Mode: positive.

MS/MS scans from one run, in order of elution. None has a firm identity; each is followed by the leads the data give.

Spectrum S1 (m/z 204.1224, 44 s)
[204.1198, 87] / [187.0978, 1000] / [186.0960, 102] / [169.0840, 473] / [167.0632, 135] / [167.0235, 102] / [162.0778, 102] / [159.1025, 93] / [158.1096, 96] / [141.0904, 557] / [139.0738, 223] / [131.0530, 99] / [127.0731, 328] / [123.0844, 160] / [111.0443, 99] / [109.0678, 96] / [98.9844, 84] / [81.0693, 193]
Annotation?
Ion formula probably C9H18NO4+.

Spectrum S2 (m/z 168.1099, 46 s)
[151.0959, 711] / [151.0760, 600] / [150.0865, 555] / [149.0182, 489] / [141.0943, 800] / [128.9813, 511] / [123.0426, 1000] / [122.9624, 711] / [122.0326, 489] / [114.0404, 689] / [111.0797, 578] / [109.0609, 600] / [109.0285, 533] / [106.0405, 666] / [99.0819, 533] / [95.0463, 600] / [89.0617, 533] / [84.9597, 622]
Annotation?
Ion formula probably C10H15O2+. The selected precursor is its M+1 isotope peak.

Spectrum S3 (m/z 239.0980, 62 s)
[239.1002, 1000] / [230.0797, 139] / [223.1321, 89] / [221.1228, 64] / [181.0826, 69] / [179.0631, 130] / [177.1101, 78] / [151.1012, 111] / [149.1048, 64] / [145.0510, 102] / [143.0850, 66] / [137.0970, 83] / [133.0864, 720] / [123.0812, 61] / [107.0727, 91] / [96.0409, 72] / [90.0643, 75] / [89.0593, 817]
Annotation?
Small ions: 89.0593 C4H9O2+. Possible markers: 89.0593 (polyethylene glycol unit).

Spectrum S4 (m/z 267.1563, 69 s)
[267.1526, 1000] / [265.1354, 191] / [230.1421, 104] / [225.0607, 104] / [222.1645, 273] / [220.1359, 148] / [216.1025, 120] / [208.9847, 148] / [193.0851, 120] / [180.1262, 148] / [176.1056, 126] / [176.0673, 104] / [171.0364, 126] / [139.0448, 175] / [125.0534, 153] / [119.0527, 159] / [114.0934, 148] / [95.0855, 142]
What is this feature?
Ion formula probably C13H24NaO4+. The call may need more than this one scan.

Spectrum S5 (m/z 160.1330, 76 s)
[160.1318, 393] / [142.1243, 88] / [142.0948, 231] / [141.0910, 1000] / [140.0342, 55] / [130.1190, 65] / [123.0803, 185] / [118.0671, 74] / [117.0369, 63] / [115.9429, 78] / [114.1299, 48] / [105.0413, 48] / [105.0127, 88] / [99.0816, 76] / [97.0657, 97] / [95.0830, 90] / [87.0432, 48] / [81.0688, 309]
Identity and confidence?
Ion formula probably C8H18NO2+. Some main peaks are unassigned, so the spectrum may be mixed.

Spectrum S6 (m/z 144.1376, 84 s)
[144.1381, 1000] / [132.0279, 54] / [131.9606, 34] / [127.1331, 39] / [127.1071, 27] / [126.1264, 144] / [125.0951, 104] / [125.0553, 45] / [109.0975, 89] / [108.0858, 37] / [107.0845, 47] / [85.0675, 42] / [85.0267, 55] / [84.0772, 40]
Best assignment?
Ion formula probably C8H18NO+. A better scan would help confirm this.

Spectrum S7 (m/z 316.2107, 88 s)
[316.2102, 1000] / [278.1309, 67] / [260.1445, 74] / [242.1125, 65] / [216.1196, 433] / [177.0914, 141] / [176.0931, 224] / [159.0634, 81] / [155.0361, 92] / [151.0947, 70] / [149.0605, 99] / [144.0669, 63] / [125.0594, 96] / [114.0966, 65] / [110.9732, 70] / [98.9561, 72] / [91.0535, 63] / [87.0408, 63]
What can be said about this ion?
Ion formula C16H30NO5+; adduct and structure open. A better scan would help confirm this.

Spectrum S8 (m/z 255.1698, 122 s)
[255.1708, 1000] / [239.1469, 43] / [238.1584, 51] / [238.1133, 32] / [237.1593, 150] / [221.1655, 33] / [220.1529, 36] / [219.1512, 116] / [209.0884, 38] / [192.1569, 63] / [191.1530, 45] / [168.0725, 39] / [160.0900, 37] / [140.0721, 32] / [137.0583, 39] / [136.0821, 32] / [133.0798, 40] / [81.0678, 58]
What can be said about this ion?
Neutral losses: H2O to 237.1593, CH2O2 + H2O to 191.1530.

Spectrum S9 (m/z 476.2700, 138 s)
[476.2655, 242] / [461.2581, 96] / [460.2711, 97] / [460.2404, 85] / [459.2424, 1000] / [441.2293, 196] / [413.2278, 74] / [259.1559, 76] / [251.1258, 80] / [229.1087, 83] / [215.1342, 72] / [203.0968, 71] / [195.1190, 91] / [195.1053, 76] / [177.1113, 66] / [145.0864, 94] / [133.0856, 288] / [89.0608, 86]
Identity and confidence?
Neutral losses: NH3 to 459.2424.

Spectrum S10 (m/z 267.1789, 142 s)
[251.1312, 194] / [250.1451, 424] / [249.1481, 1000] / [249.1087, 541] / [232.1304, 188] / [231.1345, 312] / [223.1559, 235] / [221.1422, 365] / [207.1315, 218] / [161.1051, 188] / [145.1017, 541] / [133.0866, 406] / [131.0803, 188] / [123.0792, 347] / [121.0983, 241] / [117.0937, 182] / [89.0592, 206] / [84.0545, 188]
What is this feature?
Small ions: 89.0592 C4H9O2+. Possible markers: 89.0592 (polyethylene glycol unit).

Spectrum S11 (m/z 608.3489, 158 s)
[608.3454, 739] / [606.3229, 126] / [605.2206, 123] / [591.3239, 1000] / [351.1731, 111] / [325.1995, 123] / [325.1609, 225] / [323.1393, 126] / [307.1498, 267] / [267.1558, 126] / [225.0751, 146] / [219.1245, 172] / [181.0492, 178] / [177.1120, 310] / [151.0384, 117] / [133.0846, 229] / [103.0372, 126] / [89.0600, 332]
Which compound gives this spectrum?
Small ions: 89.0600 C4H9O2+. Possible markers: 89.0600 (polyethylene glycol unit).

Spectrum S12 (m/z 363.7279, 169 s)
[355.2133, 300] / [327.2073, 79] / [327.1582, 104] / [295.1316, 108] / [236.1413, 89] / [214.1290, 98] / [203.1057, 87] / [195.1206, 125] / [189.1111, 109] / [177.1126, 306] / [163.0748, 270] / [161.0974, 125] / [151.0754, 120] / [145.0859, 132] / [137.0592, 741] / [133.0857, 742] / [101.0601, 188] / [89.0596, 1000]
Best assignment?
Small ions: 151.0754 C9H11O2+, 145.0859 C7H13O3+, 101.0601 C5H9O2+, 89.0596 C4H9O2+. Possible markers: 89.0596 (polyethylene glycol unit).

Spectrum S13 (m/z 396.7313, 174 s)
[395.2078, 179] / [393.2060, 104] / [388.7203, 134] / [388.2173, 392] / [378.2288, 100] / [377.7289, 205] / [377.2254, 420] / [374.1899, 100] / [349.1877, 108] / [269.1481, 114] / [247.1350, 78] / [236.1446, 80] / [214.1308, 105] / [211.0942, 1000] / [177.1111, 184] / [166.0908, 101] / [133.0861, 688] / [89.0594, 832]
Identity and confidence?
Small ions: 89.0594 C4H9O2+. Possible markers: 89.0594 (polyethylene glycol unit).

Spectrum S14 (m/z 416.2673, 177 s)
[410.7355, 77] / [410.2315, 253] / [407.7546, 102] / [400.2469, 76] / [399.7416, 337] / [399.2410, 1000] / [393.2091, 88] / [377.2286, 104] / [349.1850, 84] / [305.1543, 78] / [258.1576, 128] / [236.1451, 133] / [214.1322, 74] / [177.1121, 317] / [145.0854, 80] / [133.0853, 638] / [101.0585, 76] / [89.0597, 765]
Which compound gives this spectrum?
Neutral losses: NH3 to 399.2410. Small ions: 145.0854 C7H13O3+, 89.0597 C4H9O2+. Possible markers: 89.0597 (polyethylene glycol unit). Candidate ion formulas, none certain: C20H39N3O4P+ (59% of fragment height).

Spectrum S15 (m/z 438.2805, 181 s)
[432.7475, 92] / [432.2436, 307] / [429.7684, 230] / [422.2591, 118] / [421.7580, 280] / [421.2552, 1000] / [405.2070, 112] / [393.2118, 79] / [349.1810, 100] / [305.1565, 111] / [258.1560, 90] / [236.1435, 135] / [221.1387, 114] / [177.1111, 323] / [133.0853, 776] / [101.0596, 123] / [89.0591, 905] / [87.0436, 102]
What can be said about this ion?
Small ions: 101.0596 C5H9O2+, 89.0591 C4H9O2+, 87.0436 C4H7O2+. Possible markers: 89.0591 (polyethylene glycol unit). Candidate ion formulas, none certain: C19H40N3O8+ (59% of fragment height).

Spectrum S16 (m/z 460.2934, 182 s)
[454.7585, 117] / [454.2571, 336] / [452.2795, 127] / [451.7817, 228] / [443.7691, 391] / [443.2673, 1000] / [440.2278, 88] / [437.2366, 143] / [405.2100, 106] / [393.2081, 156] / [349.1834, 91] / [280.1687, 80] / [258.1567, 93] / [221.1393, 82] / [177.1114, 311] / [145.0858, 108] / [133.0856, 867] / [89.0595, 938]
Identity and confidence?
Neutral losses: NH3 to 443.2673. Small ions: 145.0858 C7H13O3+, 89.0595 C4H9O2+. Possible markers: 89.0595 (polyethylene glycol unit). Candidate ion formulas, none certain: C22H43N3O5P+ (53% of fragment height).

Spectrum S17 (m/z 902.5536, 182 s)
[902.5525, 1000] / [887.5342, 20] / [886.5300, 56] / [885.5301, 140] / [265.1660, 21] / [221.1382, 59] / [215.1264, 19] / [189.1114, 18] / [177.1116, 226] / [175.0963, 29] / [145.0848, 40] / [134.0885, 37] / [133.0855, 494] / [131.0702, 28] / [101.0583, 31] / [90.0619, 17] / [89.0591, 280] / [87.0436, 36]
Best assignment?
Ion formula probably C39H84NO21+.
Peaks: 902.5525 = precursor; 221.1382 = C10H21O5+; 175.0963 = C8H15O4+; 145.0848 = C7H13O3+; 131.0702 = C6H11O3+; 89.0591 = C4H9O2+; 87.0436 = C4H7O2+

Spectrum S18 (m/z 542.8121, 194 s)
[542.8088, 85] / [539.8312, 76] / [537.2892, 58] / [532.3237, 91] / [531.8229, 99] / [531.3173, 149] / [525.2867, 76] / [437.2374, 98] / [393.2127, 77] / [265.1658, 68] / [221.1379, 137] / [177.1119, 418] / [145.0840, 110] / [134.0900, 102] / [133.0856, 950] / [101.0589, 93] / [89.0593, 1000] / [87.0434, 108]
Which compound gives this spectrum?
Small ions: 89.0593 C4H9O2+, 87.0434 C4H7O2+. Possible markers: 89.0593 (polyethylene glycol unit).

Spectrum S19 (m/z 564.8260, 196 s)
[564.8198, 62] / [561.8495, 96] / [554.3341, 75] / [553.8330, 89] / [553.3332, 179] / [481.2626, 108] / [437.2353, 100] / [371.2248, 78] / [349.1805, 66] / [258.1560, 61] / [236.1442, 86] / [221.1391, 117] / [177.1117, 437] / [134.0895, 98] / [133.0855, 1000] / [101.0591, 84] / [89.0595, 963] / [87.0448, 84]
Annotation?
Small ions: 89.0595 C4H9O2+. Possible markers: 89.0595 (polyethylene glycol unit).

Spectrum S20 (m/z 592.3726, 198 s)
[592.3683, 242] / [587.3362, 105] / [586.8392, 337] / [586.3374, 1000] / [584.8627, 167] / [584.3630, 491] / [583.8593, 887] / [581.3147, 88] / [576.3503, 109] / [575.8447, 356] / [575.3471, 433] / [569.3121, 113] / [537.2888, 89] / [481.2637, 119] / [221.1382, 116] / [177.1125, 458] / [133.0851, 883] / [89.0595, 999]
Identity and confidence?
Small ions: 89.0595 C4H9O2+. Possible markers: 89.0595 (polyethylene glycol unit).

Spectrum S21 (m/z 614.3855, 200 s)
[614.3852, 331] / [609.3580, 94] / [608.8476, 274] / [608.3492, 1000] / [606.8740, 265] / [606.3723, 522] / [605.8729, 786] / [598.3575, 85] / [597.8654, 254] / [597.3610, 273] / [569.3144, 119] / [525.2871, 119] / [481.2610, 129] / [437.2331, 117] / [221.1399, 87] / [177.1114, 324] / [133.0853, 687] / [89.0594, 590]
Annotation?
Small ions: 89.0594 C4H9O2+. Possible markers: 89.0594 (polyethylene glycol unit).

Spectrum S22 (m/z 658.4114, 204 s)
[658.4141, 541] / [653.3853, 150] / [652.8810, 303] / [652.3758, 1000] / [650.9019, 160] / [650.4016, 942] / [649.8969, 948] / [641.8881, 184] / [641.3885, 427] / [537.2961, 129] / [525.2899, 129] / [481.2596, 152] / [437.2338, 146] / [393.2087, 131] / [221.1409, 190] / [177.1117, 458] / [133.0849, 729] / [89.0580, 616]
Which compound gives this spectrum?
No annotation.

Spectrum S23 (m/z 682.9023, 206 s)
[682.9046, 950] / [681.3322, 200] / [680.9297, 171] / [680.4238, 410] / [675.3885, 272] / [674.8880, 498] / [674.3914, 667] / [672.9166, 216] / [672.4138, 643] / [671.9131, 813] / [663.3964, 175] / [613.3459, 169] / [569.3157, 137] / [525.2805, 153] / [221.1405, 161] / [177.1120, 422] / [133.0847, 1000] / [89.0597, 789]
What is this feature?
Small ions: 89.0597 C4H9O2+. Possible markers: 89.0597 (polyethylene glycol unit).

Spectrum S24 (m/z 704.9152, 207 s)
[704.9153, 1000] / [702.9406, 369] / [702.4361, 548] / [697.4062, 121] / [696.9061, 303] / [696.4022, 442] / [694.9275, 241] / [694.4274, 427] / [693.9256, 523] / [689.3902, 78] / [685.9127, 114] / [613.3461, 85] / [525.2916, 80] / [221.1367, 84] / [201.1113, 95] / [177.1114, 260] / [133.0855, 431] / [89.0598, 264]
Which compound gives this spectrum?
Small ions: 89.0598 C4H9O2+. Possible markers: 89.0598 (polyethylene glycol unit).

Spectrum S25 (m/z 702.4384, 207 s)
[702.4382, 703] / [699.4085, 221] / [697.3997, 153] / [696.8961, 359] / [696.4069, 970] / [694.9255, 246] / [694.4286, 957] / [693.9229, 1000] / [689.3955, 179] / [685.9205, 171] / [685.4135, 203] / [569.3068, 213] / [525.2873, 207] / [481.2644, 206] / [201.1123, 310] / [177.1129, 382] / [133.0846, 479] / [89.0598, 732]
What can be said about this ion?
Small ions: 89.0598 C4H9O2+. Possible markers: 89.0598 (polyethylene glycol unit).
